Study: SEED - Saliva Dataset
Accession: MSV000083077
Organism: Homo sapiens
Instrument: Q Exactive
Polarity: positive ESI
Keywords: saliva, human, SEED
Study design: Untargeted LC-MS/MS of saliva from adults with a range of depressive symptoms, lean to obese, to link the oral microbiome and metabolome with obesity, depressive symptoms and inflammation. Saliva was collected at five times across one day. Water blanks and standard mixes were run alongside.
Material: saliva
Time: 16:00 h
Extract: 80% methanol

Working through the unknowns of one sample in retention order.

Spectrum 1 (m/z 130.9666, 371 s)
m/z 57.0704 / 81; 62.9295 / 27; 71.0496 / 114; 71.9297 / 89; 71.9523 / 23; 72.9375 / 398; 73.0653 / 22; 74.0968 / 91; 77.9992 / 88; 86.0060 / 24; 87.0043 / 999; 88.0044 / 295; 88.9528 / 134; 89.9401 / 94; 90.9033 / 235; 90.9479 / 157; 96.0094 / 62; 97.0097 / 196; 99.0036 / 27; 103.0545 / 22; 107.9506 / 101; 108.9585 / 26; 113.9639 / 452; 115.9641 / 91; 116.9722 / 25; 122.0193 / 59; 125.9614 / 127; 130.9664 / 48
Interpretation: Probably not a sample metabolite as such: iron adduct ion, FeC2H5NO2+. Confidence 0.97.

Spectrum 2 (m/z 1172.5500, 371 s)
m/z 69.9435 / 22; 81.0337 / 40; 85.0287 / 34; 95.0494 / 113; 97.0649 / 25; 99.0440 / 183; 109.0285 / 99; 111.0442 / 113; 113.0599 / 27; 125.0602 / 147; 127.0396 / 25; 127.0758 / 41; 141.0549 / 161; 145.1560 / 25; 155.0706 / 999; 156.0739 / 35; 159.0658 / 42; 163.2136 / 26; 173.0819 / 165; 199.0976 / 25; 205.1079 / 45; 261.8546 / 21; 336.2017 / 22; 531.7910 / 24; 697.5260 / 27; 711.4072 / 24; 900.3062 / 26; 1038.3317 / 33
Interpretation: By mass alone: 125.0602 C7H9O2+, 95.0494 C6H7O+.

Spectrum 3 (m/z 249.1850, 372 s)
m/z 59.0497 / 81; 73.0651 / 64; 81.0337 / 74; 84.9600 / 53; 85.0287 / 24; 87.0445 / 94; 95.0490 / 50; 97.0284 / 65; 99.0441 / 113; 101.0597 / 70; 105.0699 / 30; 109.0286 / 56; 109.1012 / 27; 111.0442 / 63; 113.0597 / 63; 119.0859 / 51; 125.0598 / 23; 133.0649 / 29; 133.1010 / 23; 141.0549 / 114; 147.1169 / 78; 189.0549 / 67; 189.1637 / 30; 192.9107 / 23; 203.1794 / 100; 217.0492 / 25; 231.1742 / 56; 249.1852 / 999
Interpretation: Assigned ions: 203.1794 C15H23+, 99.0441 C5H7O2+. Composition C16H25O2+; not identified further. Confidence 0.99.
Possible structures for C16H24O2 [M+H]+ (probability): CC1(C)CCCC2(C)C1=CCC1(C)OC(=O)CC12 (0.05); C=C1CC2C(C)(C)CCCC2(C)C2C(=O)OCC12 (0.03); CC1CCC2C3(C)COC(=O)C4(C)CCC12CC43 (0.03); CC1CCC2CCC3=C(C(=O)O)CCC31C2(C)C (0.03); something else (0.86)

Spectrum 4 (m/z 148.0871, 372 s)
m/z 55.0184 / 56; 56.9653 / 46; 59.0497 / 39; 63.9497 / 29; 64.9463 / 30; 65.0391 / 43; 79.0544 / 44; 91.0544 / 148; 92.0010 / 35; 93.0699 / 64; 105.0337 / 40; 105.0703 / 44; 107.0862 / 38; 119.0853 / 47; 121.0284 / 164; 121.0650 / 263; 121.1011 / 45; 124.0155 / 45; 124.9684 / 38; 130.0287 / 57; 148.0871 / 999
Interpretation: Composition C8H10N3+; not identified further. This scan alone may not settle the call.

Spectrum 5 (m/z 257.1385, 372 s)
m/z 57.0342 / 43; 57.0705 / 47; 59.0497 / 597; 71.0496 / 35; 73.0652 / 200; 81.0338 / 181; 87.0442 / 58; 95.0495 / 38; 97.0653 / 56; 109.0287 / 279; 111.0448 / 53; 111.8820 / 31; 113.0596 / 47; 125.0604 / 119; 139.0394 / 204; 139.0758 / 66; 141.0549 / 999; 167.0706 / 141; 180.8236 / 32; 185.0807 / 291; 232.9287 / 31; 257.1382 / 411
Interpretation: Tentative formulas, best first: C13H21O5+ 0.81. Top candidate: [M+H]+ of C13H20O5. Under C13H21O5+: fragments: 185.0807 C9H13O4+, 141.0549 C7H9O3+, 109.0287 C6H5O2+, 59.0497 C3H7O+.

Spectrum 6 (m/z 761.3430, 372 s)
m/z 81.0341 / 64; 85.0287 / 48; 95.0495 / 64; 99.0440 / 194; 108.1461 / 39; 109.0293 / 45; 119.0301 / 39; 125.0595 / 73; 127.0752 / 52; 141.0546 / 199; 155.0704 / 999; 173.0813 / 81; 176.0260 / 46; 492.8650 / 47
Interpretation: By mass alone: 95.0495 C6H7O+, 81.0341 C5H5O+.

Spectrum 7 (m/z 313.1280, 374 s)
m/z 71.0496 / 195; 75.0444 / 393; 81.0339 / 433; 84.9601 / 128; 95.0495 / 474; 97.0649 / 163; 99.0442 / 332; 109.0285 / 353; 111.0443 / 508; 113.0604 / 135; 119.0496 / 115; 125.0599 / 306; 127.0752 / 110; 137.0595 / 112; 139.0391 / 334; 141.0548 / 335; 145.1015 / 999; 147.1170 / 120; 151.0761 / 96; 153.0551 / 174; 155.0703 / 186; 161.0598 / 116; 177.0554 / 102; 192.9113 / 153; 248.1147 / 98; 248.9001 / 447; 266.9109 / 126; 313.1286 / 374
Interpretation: Main product ions: 145.1015 C11H13+, 111.0443 C6H7O2+, 95.0495 C6H7O+, 81.0339 C5H5O+. Best ion formula, uncertain: C15H21O7+. Confidence 0.56.

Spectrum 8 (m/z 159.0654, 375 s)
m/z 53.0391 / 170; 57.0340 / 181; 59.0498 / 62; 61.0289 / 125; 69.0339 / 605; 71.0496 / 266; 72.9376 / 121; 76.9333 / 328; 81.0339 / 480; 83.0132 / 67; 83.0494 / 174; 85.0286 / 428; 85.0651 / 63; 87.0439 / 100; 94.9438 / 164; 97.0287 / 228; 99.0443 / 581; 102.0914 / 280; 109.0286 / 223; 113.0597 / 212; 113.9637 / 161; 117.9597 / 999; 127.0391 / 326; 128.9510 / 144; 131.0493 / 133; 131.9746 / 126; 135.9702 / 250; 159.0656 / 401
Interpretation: Assigned ions: 99.0443 C5H7O2+, 81.0339 C5H5O+, 69.0339 C4H5O+. C7H11O4+; most likely C7H10O4 as [M+H]+. No structure assigned. Confidence 0.75.

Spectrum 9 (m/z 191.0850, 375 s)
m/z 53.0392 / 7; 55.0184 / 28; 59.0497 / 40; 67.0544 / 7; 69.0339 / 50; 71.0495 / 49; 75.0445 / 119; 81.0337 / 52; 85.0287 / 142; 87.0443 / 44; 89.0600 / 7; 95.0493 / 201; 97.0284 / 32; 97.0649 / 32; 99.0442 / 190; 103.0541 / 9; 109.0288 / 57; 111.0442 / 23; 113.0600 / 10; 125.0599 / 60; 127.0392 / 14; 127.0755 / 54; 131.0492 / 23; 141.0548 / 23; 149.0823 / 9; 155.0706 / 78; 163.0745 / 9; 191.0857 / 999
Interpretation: Tentative formulas, best first: C7H15N2O2S+ 0.47. By mass alone: 85.0287 C4H5O2+, 75.0445 C3H7O2+, 69.0339 C4H5O+.

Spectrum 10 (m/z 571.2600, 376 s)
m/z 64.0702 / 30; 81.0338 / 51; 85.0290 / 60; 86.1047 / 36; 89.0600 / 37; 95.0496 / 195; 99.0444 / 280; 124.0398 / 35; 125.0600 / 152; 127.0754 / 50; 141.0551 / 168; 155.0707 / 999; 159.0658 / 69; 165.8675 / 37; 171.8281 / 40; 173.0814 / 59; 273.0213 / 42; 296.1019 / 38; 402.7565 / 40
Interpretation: Assigned ions: 159.0658 C7H11O4+, 155.0707 C8H11O3+, 141.0551 C7H9O3+, 125.0600 C7H9O2+, 99.0444 C5H7O2+, 95.0496 C6H7O+. C24H43O15+; most likely C24H42O15 as [M+H]+. No structure assigned. Confidence 0.74.
Possible structures for C24H44O16 [M+H-H2O]+ (probability): COCC1OC(OC2C(COC)OC(OC3C(COC)OC(O)C(OC)C3O)C(OC)C2O)C(OC)C(O)C1O (0.14); COCC1OC(OC2C(COC)OC(OC3C(COC)OC(O)C(O)C3OC)C(O)C2OC)C(O)C(OC)C1O (0.06); COC1C(O)OC(CO)C(OC2OC(CO)C(OC3OC(CO)C(O)C(OC)C3OC)C(OC)C2OC)C1OC (0.04); something else (0.76)

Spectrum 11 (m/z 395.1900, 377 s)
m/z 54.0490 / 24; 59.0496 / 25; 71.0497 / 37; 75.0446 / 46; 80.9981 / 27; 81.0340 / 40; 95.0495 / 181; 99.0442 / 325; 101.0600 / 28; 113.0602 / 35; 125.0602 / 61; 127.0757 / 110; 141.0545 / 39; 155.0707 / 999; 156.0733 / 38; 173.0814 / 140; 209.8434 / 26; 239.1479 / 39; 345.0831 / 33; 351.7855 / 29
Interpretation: Assigned ions: 173.0814 C8H13O4+, 155.0707 C8H11O3+, 127.0757 C7H11O2+, 125.0602 C7H9O2+, 99.0442 C5H7O2+, 95.0495 C6H7O+. C17H31O10+; most likely C17H30O10 as [M+H]+. No structure assigned. Confidence 0.79.
Possible structures for C17H30O10 [M+H]+ (probability): COCC1OC(OC2C3COC(O3)C(OC)C2OC)C(OC)C(OC)C1O (in silico) (0.10); COCC1OC(OC2C3COC(O3)C(O)C2OC)C(OC)C(OC)C1OC (in silico) (0.03); COCC1OC(OC2C=C(OC)C(O)OC2CO)C(OC)C(OC)C1OC (0.03); COCC1OC(OC2C3COC(O3)C(OC)C2OC)C(O)C(OC)C1OC (in silico) (0.03); something else (0.81)

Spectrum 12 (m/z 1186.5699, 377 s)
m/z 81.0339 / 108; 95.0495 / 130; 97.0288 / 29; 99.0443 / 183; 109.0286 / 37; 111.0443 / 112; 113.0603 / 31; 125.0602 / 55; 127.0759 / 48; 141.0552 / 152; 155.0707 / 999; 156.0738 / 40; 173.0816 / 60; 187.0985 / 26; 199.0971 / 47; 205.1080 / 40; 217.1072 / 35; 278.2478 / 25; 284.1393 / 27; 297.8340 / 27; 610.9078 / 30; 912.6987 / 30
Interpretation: C50H92NO30+; most likely C25H44O15 as [2M+NH4]+. No structure assigned. This ion alone may not settle the call. Confidence 0.77.

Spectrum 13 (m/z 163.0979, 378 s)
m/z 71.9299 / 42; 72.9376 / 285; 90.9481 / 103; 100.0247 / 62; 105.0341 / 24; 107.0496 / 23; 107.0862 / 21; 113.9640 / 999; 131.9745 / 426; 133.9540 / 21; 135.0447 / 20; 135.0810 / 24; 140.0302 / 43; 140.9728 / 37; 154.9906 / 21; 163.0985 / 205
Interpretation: Best ion formula, uncertain: C8H11N4+. The call may need more than this one scan. Much of the strong signal is not assigned to this ion.

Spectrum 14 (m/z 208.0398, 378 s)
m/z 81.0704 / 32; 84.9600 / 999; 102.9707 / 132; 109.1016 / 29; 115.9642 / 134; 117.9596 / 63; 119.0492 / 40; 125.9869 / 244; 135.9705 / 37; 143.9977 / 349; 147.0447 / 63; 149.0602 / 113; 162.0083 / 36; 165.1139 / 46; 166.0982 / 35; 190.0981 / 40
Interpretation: Probably not a sample metabolite as such: calcium adduct ion, CaC7H10N3O2+. Confidence 0.80.

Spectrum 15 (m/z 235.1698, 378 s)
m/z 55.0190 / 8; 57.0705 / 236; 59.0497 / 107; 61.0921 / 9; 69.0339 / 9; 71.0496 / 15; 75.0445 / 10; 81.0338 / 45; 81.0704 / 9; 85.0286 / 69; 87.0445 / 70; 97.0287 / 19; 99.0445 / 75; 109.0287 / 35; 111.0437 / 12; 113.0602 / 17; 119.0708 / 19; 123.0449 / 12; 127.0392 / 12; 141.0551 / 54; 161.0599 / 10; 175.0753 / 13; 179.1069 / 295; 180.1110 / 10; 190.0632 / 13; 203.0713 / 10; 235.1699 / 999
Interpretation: Assigned ions: 179.1069 C11H15O2+, 57.0705 C4H9+. Likely 3,5-Ditert-butyl-4-hydroxybenzaldehyde, CC(C)(C)c1cc(C=O)cc(C(C)(C)C)c1O (C15H22O2, [M+H]+). Confidence 0.77.
Possible structures for C15H22O2 [M+H]+ (probability): 3,5-Ditert-butyl-4-hydroxybenzaldehyde, CC(C)(C)c1cc(C=O)cc(C(C)(C)C)c1O (0.77); 3,5-Di-tert-butylsalicylaldehyde, CC(C)(C)c1cc(C=O)c(O)c(C(C)(C)C)c1 (0.12); something else (0.11)

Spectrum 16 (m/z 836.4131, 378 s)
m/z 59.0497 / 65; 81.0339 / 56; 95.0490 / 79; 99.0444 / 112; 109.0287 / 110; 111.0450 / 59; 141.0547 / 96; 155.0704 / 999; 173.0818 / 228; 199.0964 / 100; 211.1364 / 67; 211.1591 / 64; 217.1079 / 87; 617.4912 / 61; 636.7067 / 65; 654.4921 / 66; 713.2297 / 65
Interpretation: By mass alone: 111.0450 C6H7O2+, 99.0444 C5H7O2+, 59.0497 C3H7O+.

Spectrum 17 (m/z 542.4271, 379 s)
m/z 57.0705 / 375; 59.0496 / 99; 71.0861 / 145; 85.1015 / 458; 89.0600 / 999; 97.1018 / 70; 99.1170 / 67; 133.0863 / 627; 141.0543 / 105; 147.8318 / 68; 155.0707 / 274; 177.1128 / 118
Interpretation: Fragment formulas: 133.0863 C6H13O3+, 89.0600 C4H9O2+. [M+NH4]+ of C27H56O9; a weak lead is CCCCCCCCCCCOCCOCCOCCOCCOCCOCCOCCOCCO or something close to it. Likely class: Organooxygen compounds. Confidence 0.59.
Possible structures for C27H56O9 [M+NH4]+ (probability): CCCCCCCCCCCOCCOCCOCCOCCOCCOCCOCCOCCO (0.59); something else (0.41)

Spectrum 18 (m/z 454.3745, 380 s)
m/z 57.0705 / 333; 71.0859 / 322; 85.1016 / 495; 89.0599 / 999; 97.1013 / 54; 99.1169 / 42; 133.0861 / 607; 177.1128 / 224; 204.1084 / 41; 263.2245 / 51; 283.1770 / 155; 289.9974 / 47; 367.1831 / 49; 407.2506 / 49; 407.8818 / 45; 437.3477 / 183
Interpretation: Main product ions: 133.0861 C6H13O3+, 89.0599 C4H9O2+, 85.1016 C6H13+. [M+NH4]+ of C23H48O7; a weak lead is CCCCCCCCCCCOCCOCCOCCOCCOCCOCCO or something close to it. Confidence 0.66.
Possible structures for C23H48O7 [M+NH4]+ (probability): CCCCCCCCCCCOCCOCCOCCOCCOCCOCCO (0.66); something else (0.34)

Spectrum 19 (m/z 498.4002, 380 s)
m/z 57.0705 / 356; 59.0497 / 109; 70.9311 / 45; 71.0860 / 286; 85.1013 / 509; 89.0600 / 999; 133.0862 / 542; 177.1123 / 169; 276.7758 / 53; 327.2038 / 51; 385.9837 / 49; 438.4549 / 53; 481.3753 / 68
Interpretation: Peaks explained: 177.1123 C8H17O4+, 133.0862 C6H13O3+, 89.0600 C4H9O2+, 85.1013 C6H13+, 71.0860 C5H11+, 57.0705 C4H9+. [M+NH4]+ of C25H52O8; a weak lead is CCCCCCCCCCCOCCOCCOCCOCCOCCOCCOCCO or something close to it. Confidence 0.52.
Possible structures for C25H52O8 [M+NH4]+ (probability): CCCCCCCCCCOCC(C)OCCOCCOCCOCCOCCOCCO (0.30); CCCCCCCCCCCOCCOCCOCCOCCOCCOCCOCCO (0.12); something else (0.58)
